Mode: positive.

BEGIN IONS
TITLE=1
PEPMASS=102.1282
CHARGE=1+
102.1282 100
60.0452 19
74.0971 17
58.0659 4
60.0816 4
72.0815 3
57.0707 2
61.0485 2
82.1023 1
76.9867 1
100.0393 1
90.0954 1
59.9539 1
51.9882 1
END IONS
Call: Likely formula C6H15N ([M+H]+, ion C6H16N+). Confidence 0.70. Elutes at 0.0 min.
Annotated peaks: 57.0707: C4H9+ (loss of C2H7N) | 58.0659: C3H8N+ (loss of C3H8) | 60.0816: C3H10N+ (loss of C3H6) | 72.0815: C4H10N+ (loss of C2H6) | 74.0971: C4H12N+ (loss of C2H4) | 102.1282: precursor
Chance of each structure for C6H15N [M+H]+: Dipropylamine, CCCNCCC: 39% | Triethylamine, CCN(CC)CC: 6% | not listed: 55%

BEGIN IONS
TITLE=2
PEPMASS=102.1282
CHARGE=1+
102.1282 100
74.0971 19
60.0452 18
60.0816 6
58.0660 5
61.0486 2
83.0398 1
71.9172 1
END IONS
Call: Likely formula C6H15N ([M+H]+, ion C6H16N+). Likely class: Organonitrogen compounds. Confidence 0.70. Elutes at 0.2 min.
Annotated peaks: 58.0660: C3H8N+ (loss of C3H8) | 60.0816: C3H10N+ (loss of C3H6) | 74.0971: C4H12N+ (loss of C2H4) | 102.1282: precursor
Chance of each structure for C6H15N [M+H]+: Dipropylamine, CCCNCCC: 39% | Triethylamine, CCN(CC)CC: 6% | not listed: 55%

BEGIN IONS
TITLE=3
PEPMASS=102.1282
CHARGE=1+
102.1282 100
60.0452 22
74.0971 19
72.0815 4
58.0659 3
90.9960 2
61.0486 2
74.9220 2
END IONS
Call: Ion formula C6H16N+; adduct and structure open. Confidence 0.99. Elutes at 0.6 min.
Annotated peaks: 58.0659: C3H8N+ (loss of C3H8) | 72.0815: C4H10N+ (loss of C2H6) | 74.0971: C4H12N+ (loss of C2H4) | 102.1282: precursor

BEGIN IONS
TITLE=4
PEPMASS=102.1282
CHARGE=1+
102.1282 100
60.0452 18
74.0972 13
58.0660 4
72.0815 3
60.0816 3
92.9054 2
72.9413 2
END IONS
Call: Likely formula C6H15N ([M+H]+, ion C6H16N+). Confidence 0.71. Elutes at 0.9 min.
Annotated peaks: 58.0660: C3H8N+ (loss of C3H8) | 60.0816: C3H10N+ (loss of C3H6) | 72.0815: C4H10N+ (loss of C2H6) | 74.0972: C4H12N+ (loss of C2H4) | 102.1282: precursor
Chance of each structure for C6H15N [M+H]+: Dipropylamine, CCCNCCC: 39% | Triethylamine, CCN(CC)CC: 6% | not listed: 55%

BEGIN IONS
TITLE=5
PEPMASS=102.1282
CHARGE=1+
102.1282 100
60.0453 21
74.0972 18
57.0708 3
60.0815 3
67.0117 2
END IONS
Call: Ion formula C6H16N+; adduct and structure open. This scan alone may not settle the call. Confidence 0.97. Elutes at 1.1 min.
Annotated peaks: 57.0708: C4H9+ (loss of C2H7N) | 60.0815: C3H10N+ (loss of C3H6) | 74.0972: C4H12N+ (loss of C2H4) | 102.1282: precursor

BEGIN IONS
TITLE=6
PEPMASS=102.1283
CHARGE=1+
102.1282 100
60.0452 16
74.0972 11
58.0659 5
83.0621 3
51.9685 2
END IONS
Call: Likely formula C6H15N ([M+H]+, ion C6H16N+). Elutes at 1.5 min.

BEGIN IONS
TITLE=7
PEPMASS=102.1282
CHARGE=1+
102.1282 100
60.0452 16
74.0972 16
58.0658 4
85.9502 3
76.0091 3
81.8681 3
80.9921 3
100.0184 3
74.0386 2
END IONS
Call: Ion formula C6H16N+; adduct and structure open. This scan alone may not settle the call. Elutes at 1.7 min.

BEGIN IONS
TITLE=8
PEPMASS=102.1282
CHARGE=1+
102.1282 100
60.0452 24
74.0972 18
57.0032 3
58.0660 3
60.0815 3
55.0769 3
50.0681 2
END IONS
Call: Best ion formula, uncertain: C6H16N+. Elutes at 2.1 min.

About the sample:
Mass spectrometer: Q Exactive
Study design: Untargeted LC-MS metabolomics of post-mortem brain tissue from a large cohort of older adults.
This injection: run type: blank
Data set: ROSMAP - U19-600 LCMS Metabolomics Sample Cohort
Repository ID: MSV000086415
